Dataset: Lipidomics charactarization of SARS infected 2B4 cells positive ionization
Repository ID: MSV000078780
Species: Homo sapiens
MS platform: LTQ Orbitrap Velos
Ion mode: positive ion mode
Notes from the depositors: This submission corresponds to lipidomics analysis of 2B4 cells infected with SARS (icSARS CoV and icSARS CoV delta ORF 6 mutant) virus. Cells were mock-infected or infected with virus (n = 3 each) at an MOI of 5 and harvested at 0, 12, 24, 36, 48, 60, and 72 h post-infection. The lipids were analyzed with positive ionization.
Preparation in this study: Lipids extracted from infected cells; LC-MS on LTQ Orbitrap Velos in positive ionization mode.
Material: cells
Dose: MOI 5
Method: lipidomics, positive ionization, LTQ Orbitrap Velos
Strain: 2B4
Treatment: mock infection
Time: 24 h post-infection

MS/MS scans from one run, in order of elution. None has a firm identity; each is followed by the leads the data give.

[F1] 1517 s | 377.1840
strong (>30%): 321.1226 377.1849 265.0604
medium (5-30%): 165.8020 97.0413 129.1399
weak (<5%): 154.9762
Ion formula probably C21H30O4P+. A better scan would help confirm this. (p = 0.72).
Peak formulas, by exact mass: 265.0604 C13H14O4P+ loss of C8H16; 321.1226 C17H22O4P+ loss of C4H8; 377.1849 C21H30O4P+ (precursor)

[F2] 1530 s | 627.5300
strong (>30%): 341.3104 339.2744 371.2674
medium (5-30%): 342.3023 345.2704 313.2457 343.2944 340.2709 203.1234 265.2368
Composition C41H71O4+; not identified further. A better scan would help confirm this. Some main peaks are unassigned, so the spectrum may be mixed.

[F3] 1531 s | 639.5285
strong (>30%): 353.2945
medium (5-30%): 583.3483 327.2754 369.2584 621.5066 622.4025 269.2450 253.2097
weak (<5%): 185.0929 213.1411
Composition C42H71O4+; not identified further. A better scan would help confirm this. Some main peaks are unassigned, so the spectrum may be mixed.

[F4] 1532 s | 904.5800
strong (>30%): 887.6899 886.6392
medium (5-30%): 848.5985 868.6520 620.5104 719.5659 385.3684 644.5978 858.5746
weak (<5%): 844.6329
Ion formula probably C47H87NO13P+. A better scan would help confirm this. Some main peaks are unassigned, so the spectrum may be mixed.

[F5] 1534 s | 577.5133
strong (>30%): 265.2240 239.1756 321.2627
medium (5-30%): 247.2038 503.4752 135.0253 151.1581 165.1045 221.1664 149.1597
Composition C37H69O4+; not identified further. A better scan would help confirm this.

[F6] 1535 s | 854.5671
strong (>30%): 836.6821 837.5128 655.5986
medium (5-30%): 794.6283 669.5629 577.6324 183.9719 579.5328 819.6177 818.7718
Ion formula probably C43H85NO13P+. A better scan would help confirm this. Some main peaks are unassigned, so the spectrum may be mixed.

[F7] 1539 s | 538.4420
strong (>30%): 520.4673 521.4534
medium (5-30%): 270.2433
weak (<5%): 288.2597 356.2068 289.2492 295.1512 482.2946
Ion formula probably C32H60NO5+. A better scan would help confirm this.

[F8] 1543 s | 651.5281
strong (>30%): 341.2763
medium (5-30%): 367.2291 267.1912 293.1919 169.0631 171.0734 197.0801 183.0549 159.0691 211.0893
Composition C43H71O4+; not identified further. A better scan would help confirm this. Some main peaks are unassigned, so the spectrum may be mixed.
